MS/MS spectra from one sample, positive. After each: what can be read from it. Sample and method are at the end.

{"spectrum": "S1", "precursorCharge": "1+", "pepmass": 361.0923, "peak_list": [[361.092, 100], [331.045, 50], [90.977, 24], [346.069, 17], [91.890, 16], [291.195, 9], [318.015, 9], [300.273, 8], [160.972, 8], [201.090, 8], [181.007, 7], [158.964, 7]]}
C18H17O8+; most likely C18H16O8 as [M+H]+. No structure assigned. It comes off at 188 s.

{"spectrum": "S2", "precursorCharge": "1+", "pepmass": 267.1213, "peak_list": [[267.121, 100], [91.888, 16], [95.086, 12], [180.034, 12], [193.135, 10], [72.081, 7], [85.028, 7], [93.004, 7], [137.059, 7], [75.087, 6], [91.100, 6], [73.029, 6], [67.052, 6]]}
Ion formula probably C12H20NaO5+. Another ion of the same compound would help confirm this. It comes off at 186 s.

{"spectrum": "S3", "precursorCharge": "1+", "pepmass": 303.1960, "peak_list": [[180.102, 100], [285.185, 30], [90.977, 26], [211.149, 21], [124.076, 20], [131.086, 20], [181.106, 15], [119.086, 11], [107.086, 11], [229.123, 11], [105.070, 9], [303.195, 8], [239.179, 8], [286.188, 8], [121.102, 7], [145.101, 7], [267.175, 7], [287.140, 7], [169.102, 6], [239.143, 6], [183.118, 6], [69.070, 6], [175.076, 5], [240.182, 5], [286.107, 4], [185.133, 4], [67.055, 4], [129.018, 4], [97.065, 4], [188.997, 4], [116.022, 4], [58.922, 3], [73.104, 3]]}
Composition C19H27O3+; not identified further. A better scan would help confirm this. Much of the strong signal is not assigned to this ion. It comes off at 188 s.

{"spectrum": "S4", "precursorCharge": "1+", "pepmass": 455.1599, "peak_list": [[207.092, 100, "C14H11N2+"], [235.098, 25, "C14H11N4+"], [347.106, 14, "C20H16ClN4+"], [208.096, 13], [375.112, 13, "C20H16ClN6+ (C2H8O3 lost)"], [180.081, 11, "C13H10N+"], [294.103, 10, "C20H12N3+"], [311.129, 8, "C20H15N4+"], [190.065, 7, "C14H8N+"], [192.082, 7, "C14H10N+"], [206.084, 6], [258.103, 5, "C17H12N3+"], [141.022, 4], [376.116, 4], [331.131, 4], [303.124, 3], [348.110, 3], [233.108, 2], [401.172, 2], [377.110, 2], [86.097, 2], [259.087, 2], [109.937, 2], [178.078, 2], [312.132, 2], [236.101, 2], [269.942, 2], [349.103, 2], [301.120, 1], [309.972, 1], [120.081, 1], [347.028, 1], [329.138, 1], [99.070, 1], [93.012, 1], [70.935, 1]]}
C22H24ClN6O3+; most likely C22H23ClN6O3 as [M+H]+. No structure assigned. It comes off at 191 s.
Structure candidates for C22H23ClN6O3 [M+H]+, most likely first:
- CC(O)CC(O)c1nc(Cl)c(CO)n1Cc1ccc(-c2ccccc2-c2nn[nH]n2)cc1 (in silico) (17%)
- not listed (83%)

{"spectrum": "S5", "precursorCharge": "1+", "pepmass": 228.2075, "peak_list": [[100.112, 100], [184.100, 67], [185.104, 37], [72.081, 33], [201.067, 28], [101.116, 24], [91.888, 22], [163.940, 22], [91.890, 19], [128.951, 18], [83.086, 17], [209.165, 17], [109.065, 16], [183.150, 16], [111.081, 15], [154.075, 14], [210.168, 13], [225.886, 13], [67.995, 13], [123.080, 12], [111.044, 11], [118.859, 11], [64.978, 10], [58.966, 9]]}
Neutral losses: C2H7N to 183.150. Low-mass fragments fit 111.081 C7H11O+, 100.112 C6H14N+, 83.086 C6H11+, 72.081 C4H10N+. Formula: undetermined. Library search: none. It comes off at 190 s.

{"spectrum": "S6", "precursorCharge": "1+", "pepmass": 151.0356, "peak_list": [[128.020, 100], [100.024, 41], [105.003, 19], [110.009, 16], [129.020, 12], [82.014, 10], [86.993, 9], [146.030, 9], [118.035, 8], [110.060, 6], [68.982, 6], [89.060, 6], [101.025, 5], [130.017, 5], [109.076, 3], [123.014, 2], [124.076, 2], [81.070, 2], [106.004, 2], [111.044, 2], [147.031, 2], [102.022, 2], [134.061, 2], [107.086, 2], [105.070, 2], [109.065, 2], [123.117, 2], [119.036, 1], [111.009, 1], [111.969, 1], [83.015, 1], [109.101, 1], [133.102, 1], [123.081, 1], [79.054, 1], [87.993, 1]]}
Probably not a sample metabolite as such: magnesium adduct ion, MgC5H7N2O2+. It comes off at 188 s.

{"spectrum": "S7", "precursorCharge": "1+", "pepmass": 468.2506, "peak_list": [[344.173, 100, "C19H24N2O4+•"], [89.060, 28], [223.087, 27, "C14H11N2O+"], [156.077, 24, "C6H10N3O2+"], [110.072, 19, "C5H8N3+"], [468.250, 17, "C26H34N3O5+ (precursor)"], [285.161, 15, "C17H21N2O2+"], [207.092, 14, "C14H11N2+"], [343.166, 14, "C19H23N2O4+"], [251.093, 14], [345.178, 12], [133.086, 8], [91.888, 7], [196.077, 6, "C13H10NO+"], [91.890, 6], [271.145, 5, "C16H19N2O2+"], [235.098, 5], [419.680, 5], [155.806, 4], [279.968, 4], [122.998, 4], [305.375, 4], [203.015, 4], [231.855, 4], [187.899, 4], [330.743, 4], [63.903, 3]]}
Ion formula probably C26H34N3O5+. A better scan would help confirm this. It comes off at 190 s.

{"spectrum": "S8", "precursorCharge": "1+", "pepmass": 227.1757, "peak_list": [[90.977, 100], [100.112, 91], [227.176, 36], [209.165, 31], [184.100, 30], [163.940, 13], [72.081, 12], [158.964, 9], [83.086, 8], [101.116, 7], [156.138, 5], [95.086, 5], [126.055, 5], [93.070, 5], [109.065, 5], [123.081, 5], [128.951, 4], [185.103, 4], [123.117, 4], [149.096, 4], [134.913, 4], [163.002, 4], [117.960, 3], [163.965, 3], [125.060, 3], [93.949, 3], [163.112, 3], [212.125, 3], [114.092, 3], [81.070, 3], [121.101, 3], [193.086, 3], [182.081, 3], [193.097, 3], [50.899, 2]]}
Ion formula probably C12H23N2O2+. A better scan would help confirm this. It comes off at 189 s.

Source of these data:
Organism or sample type: Homo sapiens
Acquired on: Q Exactive
Preparation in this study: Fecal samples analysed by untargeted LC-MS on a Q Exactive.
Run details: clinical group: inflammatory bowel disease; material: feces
Dataset: IBD Stool Samples Metabolomics
